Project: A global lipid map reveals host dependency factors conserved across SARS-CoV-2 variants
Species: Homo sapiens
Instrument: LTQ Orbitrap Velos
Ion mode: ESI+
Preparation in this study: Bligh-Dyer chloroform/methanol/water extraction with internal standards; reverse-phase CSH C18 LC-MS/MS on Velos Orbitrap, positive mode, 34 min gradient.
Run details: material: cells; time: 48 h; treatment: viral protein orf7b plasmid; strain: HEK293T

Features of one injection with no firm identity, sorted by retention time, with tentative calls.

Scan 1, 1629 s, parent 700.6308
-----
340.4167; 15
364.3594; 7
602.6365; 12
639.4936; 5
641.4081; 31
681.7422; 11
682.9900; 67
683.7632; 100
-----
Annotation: Best ion formula, uncertain: C42H86NO4S+. This scan alone may not settle the call. Some main peaks are unassigned, so the spectrum may be mixed.

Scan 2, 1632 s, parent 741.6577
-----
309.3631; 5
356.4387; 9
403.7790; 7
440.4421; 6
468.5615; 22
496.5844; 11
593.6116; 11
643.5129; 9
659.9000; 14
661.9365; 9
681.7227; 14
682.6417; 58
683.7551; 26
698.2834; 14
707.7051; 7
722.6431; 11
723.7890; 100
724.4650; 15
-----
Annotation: Best ion formula, uncertain: C44H89N2O4S+. This ion alone may not settle the call.

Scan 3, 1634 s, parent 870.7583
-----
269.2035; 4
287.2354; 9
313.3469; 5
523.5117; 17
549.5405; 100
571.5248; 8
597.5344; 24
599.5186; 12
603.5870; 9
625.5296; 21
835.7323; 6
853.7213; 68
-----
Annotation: Best ion formula, uncertain: C55H100NO6+. Class: Glycerolipids.
Peak formulas, by exact mass: 549.5405 C40H69+; 523.5117 C34H67O3+

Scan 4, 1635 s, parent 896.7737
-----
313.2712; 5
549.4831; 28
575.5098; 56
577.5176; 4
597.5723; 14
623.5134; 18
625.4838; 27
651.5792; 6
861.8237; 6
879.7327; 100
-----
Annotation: The ion is C57H102NO6+.

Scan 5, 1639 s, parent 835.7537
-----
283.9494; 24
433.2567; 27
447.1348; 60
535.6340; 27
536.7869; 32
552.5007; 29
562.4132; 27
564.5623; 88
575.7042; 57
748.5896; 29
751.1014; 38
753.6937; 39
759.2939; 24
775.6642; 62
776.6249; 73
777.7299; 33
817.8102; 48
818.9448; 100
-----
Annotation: Best ion formula, uncertain: C51H99N2O6+. This ion alone may not settle the call.

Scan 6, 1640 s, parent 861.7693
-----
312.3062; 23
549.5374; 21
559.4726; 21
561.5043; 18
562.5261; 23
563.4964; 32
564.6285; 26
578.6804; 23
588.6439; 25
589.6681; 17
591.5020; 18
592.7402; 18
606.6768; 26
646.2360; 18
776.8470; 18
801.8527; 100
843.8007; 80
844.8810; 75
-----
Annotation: Best ion formula, uncertain: C53H101N2O6+. This ion alone may not settle the call.

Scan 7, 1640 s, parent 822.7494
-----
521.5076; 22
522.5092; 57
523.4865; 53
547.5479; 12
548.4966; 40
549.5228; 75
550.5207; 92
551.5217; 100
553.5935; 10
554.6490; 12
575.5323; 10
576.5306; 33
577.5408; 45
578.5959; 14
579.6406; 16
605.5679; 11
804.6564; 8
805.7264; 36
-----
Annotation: Best ion formula, uncertain: C51H98NO6+. What was isolated is the M+2 isotope of that ion.

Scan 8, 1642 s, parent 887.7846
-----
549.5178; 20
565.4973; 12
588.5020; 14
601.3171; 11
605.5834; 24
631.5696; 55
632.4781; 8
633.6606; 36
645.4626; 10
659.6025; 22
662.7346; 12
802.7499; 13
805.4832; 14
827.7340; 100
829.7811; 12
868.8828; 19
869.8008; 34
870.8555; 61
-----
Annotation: Best ion formula, uncertain: C55H103N2O6+. This ion alone may not settle the call.

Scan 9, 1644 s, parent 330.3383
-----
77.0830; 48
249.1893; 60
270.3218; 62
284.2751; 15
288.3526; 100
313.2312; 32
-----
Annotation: Best ion formula, uncertain: C20H44NO2+. Some main peaks are unassigned, so the spectrum may be mixed.

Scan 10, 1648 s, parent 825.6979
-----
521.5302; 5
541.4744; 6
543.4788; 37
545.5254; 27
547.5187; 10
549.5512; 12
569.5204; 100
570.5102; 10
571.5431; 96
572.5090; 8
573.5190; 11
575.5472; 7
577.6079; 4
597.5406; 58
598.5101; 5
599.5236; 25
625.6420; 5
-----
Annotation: The ion is C51H94NaO6+. This scan alone may not settle the call.

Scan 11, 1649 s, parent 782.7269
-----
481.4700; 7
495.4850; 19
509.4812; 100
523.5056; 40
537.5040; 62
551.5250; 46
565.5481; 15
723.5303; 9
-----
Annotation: The ion is C48H96NO6+.

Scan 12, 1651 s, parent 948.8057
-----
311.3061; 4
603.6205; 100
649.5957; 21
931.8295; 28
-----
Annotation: Best ion formula, uncertain: C61H106NO6+. This scan alone may not settle the call.

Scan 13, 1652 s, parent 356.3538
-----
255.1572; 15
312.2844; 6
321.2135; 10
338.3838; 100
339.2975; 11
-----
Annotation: The ion is C22H46NO2+. Some main peaks are unassigned, so the spectrum may be mixed.

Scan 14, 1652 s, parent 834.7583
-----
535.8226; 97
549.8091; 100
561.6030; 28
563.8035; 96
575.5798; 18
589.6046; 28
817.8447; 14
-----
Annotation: Best ion formula, uncertain: C52H100NO6+. Some main peaks are unassigned, so the spectrum may be mixed.

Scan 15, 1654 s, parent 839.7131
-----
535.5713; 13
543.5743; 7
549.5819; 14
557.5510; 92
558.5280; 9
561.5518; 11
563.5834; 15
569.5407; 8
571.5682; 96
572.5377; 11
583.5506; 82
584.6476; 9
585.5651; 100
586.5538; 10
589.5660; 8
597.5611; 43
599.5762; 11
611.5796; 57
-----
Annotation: Best ion formula, uncertain: C52H96NaO6+.
Peak formulas, by exact mass: 611.5796 C42H75O2+; 599.5762 C39H76NaO2+; 597.5611 C39H74NaO2+; 585.5651 C40H73O2+; 571.5682 C36H75O4+

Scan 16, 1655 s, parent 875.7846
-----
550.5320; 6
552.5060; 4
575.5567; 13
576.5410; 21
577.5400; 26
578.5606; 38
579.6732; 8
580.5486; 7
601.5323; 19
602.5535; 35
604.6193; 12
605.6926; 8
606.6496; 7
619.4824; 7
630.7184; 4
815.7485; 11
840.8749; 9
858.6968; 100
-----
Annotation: Best ion formula, uncertain: C54H103N2O6+. This ion alone may not settle the call.

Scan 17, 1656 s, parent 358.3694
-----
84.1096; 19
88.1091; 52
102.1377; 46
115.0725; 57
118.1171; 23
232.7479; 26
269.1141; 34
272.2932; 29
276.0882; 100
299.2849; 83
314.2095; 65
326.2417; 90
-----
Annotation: Best ion formula, uncertain: C22H48NO2+. Some main peaks are unassigned, so the spectrum may be mixed.

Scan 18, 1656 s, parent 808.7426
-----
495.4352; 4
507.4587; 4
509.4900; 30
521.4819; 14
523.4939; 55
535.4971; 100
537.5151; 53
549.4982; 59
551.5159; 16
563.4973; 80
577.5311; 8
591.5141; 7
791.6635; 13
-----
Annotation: The ion is C50H98NO6+.

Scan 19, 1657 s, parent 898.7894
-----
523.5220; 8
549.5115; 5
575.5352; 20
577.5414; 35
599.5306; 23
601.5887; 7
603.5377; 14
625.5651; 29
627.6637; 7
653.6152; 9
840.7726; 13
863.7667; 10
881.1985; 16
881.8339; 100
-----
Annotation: Best ion formula, uncertain: C57H104NO6+.

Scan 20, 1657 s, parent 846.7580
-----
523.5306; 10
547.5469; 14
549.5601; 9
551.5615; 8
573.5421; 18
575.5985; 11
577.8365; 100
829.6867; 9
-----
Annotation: The ion is C53H100NO6+. This scan alone may not settle the call. Some main peaks are unassigned, so the spectrum may be mixed.

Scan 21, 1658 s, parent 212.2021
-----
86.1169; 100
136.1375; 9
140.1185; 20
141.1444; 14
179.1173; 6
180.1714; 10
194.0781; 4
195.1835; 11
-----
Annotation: Best ion formula, uncertain: C13H26NO+. This scan alone may not settle the call. Some main peaks are unassigned, so the spectrum may be mixed.

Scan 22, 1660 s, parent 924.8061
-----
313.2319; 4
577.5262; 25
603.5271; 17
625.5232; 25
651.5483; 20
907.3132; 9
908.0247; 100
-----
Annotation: The ion is C59H106NO6+. Some main peaks are unassigned, so the spectrum may be mixed.

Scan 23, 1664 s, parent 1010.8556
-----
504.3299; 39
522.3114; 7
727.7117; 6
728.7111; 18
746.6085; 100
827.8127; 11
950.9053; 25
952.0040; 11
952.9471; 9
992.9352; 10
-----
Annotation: Best ion formula, uncertain: C60H117NO8P+.
Peak formulas, by exact mass: 746.6085 C42H85NO7P+; 727.7117 C46H96O3P+

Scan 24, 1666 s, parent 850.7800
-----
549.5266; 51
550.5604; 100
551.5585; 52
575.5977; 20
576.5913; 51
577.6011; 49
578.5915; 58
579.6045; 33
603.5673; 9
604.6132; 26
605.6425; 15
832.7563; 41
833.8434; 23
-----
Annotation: Best ion formula, uncertain: C53H102NO6+. What was isolated is the M+2 isotope of that ion.

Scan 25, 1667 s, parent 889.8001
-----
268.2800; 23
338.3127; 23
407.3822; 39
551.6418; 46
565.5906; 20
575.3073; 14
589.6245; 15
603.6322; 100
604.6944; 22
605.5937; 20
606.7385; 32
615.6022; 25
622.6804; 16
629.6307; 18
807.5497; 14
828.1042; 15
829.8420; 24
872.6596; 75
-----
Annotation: Best ion formula, uncertain: C55H105N2O6+. This ion alone may not settle the call.
